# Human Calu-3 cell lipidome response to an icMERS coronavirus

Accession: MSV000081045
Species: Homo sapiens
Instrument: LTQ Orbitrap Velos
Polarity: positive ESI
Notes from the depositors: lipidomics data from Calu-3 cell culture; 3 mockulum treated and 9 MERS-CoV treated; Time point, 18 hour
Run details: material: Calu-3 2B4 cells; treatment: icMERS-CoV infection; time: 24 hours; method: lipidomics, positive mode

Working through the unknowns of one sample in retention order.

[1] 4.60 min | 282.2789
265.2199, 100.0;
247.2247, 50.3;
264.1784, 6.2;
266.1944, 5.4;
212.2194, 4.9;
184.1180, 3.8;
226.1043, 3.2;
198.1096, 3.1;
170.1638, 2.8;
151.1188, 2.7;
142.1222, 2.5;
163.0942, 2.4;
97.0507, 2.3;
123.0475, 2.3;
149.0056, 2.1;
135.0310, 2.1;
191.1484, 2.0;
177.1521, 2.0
Ion formula probably C18H36NO+. Much of the strong signal is not assigned to this ion.

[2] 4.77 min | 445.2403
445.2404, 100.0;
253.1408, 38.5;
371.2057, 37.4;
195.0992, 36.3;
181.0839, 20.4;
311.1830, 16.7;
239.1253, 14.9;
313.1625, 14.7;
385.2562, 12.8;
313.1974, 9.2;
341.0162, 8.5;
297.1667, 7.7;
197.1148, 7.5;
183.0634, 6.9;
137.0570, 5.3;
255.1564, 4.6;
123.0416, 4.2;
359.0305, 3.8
Ion formula probably C20H38NaO9+. Estimated probability 0.69.
Annotated peaks: 445.2404 = C20H38NaO9+ precursor; 313.1974 = C15H30NaO5+; 313.1625 = C14H26NaO6+; 311.1830 = C15H28NaO5+; 297.1667 = C14H26NaO5+; 255.1564 = C12H24NaO4+; 253.1408 = C12H22NaO4+; 239.1253 = C11H20NaO4+; 197.1148 = C9H18NaO3+; 195.0992 = C9H16NaO3+; 183.0634 = C7H12NaO4+; 181.0839 = C8H14NaO3+; 137.0570 = C6H10NaO2+; 123.0416 = C5H8NaO2+

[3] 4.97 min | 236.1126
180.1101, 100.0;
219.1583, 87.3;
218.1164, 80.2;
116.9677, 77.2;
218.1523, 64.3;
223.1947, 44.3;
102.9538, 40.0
Ion formula probably C9H18NO6+. This scan alone may not settle the call.

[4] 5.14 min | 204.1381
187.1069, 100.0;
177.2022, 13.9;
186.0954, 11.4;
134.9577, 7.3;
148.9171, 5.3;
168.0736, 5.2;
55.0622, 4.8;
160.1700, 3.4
Ion formula probably C13H18NO+. Much of the strong signal is not assigned to this ion.

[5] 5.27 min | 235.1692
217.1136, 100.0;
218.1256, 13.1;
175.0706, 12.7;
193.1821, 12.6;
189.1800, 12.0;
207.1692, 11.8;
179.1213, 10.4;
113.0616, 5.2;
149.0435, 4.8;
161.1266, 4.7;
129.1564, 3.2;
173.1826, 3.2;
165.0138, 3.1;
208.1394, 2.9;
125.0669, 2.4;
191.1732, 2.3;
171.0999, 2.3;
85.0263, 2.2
Ion formula probably C15H23O2+. This scan alone may not settle the call. Much of the strong signal is not assigned to this ion.

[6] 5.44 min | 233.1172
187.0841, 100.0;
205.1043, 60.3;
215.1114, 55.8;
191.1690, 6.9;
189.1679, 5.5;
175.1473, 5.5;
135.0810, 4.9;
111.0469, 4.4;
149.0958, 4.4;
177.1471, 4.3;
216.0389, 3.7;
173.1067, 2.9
The ion is C14H17O3+. This scan alone may not settle the call. Much of the strong signal is not assigned to this ion.

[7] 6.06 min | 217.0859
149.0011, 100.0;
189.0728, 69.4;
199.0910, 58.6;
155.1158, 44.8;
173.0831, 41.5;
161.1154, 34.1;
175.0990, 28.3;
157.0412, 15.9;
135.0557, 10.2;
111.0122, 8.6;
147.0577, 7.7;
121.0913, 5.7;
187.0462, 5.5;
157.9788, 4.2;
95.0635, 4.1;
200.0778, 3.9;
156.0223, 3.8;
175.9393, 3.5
The ion is C13H13O3+. This scan alone may not settle the call. Much of the strong signal is not assigned to this ion.

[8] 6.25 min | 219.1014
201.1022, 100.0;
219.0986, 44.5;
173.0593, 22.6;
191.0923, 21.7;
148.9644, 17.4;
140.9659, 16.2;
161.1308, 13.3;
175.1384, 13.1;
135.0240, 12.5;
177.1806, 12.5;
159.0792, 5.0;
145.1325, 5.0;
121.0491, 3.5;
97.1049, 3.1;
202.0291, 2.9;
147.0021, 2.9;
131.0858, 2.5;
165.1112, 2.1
The ion is C13H15O3+. This scan alone may not settle the call. Much of the strong signal is not assigned to this ion.

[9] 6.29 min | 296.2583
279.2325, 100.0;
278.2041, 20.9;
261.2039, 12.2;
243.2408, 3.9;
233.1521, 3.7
The ion is C18H34NO2+. This scan alone may not settle the call. Estimated probability 0.97.
Annotated peaks: 279.2325 = C18H31O2+ (NH3 lost)

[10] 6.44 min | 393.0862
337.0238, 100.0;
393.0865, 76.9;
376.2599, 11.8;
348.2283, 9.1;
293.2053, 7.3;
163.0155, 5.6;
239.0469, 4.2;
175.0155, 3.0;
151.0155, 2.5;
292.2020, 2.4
Precursor loses C4H8 to 337.0238. Candidate ion formulas, none certain: C15H23O8P2+ 0.12. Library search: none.

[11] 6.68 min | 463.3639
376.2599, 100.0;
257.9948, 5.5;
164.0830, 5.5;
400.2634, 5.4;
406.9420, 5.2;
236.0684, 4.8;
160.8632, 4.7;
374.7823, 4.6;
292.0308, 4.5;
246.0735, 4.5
Candidate ion formulas, none certain: C26H47N4O3+ 0.16. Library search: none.

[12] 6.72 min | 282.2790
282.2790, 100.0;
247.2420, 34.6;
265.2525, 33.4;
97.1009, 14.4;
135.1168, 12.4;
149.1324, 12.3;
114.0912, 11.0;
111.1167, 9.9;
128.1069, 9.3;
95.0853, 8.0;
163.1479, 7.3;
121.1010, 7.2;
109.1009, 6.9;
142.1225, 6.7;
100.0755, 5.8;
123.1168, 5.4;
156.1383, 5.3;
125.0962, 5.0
A weak lead: FA 18:1 amide, C18H35NO, [M+H]+. Estimated probability 0.61.
Annotated peaks: 282.2790 = C18H36NO+ precursor; 265.2525 = C18H33O+ (NH3 lost); 247.2420 = C18H31+ (H2O + NH3 lost); 156.1383 = C9H18NO+; 149.1324 = C11H17+; 142.1225 = C8H16NO+; 135.1168 = C10H15+; 128.1069 = C7H14NO+; 125.0962 = C8H13O+; 123.1168 = C9H15+; 121.1010 = C9H13+; 114.0912 = C6H12NO+; 111.1167 = C8H15+; 109.1009 = C8H13+; 100.0755 = C5H10NO+; 97.1009 = C7H13+; 95.0853 = C7H11+

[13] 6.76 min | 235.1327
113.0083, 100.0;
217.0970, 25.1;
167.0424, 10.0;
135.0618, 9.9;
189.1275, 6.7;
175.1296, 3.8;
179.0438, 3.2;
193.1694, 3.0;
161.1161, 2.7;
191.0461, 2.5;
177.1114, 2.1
The ion is C14H19O3+. This scan alone may not settle the call. Much of the strong signal is not assigned to this ion.

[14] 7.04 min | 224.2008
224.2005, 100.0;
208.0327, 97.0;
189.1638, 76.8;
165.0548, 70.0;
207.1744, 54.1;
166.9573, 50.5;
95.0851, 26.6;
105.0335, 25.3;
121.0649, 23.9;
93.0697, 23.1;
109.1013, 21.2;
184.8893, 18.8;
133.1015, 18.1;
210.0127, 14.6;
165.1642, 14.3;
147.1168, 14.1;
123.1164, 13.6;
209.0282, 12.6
Ion formula probably C14H26NO+.

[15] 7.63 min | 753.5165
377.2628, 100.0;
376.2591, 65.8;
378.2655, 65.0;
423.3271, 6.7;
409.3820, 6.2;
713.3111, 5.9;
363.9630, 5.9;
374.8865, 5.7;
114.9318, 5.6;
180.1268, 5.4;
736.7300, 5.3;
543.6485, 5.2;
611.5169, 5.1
Possibly a dimer of the ion at 377.2628. Candidate ion formulas, none certain: C41H74N2O8P+ 0.33. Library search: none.

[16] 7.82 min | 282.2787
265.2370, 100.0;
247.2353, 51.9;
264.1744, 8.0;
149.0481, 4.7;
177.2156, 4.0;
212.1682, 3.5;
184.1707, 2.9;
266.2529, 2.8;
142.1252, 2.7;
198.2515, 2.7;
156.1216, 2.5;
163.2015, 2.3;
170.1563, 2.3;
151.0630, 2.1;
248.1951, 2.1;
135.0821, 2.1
The ion is C18H36NO+. This scan alone may not settle the call. Much of the strong signal is not assigned to this ion.

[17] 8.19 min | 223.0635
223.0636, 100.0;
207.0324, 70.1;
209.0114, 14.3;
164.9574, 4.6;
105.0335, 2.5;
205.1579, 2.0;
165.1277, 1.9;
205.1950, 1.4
Reads as siloxane background ion. Estimated probability 0.95.

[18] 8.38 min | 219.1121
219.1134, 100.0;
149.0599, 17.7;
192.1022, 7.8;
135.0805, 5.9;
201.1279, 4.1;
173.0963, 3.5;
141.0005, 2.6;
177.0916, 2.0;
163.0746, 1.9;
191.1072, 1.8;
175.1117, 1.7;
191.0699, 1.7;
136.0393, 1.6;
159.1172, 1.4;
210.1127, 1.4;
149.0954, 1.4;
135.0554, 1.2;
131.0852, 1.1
Ion C12H15N2O2+, likely [M+H]+ of C12H14N2O2; structure open. Estimated probability 0.72.
Annotated peaks: 219.1134 = C12H15N2O2+ precursor; 192.1022 = C11H14NO2+ (HCN lost); 177.0916 = C11H13O2+ (CH2N2 lost); 163.0746 = C10H11O2+ (C2H4N2 lost); 149.0954 = C10H13O+ (C2H2N2O lost); 149.0599 = C9H9O2+ (C3H6N2 lost); 136.0393 = C7H6NO2+ (C5H9N lost); 135.0805 = C9H11O+ (C3H4N2O lost); 135.0554 = C7H7N2O+ (C5H8O lost); 131.0852 = C10H11+ (C2H4N2O2 lost)

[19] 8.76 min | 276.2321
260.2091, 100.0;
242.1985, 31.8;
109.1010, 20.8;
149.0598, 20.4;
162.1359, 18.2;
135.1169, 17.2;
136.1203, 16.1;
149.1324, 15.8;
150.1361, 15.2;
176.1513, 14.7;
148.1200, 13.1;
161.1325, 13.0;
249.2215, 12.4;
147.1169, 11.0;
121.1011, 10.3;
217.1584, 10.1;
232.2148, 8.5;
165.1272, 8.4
The ion is C18H30NO+. This scan alone may not settle the call. Much of the strong signal is not assigned to this ion.

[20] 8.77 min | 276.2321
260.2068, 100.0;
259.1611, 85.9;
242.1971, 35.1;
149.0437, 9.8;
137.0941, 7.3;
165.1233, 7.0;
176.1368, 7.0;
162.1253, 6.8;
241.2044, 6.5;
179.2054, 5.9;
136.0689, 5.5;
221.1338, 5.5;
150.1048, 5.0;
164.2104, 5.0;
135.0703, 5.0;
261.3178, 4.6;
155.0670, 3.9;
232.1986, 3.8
The ion is C18H30NO+. This scan alone may not settle the call. Much of the strong signal is not assigned to this ion.

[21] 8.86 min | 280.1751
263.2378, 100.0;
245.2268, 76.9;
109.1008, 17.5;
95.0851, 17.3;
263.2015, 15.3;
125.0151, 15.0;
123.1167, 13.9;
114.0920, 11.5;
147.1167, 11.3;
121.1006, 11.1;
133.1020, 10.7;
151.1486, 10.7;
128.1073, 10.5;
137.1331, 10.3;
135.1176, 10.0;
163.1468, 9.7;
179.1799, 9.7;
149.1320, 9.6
By mass alone: 151.1486 C11H19+, 137.1331 C10H17+, 135.1176 C10H15+, 128.1073 C7H14NO+, 114.0920 C6H12NO+. Formula: undetermined. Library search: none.

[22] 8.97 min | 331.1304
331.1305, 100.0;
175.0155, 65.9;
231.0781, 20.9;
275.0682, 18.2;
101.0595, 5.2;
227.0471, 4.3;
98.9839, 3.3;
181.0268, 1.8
Ion formula probably C15H24O6P+. Estimated probability 0.50.
Chance of each structure for C15H23O6P [M+H]+: CCCCOP(=O)(OCC1(CO)COC1)Oc1ccccc1 (in silico), p=0.15; none of these, p=0.85
Annotated peaks: 331.1305 = C15H24O6P+ precursor; 275.0682 = C11H16O6P+ (C4H8 lost); 231.0781 = C10H16O4P+; 227.0471 = C10H12O4P+; 175.0155 = C6H8O4P+; 101.0595 = C5H9O2+; 98.9839 = H4O4P+

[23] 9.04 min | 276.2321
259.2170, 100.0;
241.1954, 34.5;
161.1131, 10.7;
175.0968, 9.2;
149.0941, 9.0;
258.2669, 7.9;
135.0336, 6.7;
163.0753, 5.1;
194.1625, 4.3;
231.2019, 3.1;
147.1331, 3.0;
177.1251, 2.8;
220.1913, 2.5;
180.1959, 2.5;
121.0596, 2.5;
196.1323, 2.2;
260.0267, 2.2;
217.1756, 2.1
The ion is C18H30NO+. This scan alone may not settle the call. Much of the strong signal is not assigned to this ion.

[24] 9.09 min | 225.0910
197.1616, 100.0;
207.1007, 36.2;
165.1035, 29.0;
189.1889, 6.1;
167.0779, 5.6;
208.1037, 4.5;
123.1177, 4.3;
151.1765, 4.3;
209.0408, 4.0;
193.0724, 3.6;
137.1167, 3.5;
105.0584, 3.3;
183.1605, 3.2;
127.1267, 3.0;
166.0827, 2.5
The ion is C15H13O2+. This scan alone may not settle the call. Much of the strong signal is not assigned to this ion.

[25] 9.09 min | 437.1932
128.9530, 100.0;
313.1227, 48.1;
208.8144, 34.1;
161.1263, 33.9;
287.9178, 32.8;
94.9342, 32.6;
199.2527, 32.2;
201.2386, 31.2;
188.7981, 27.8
Ion formula probably C24H30NaO6+. Much of the strong signal is not assigned to this ion.
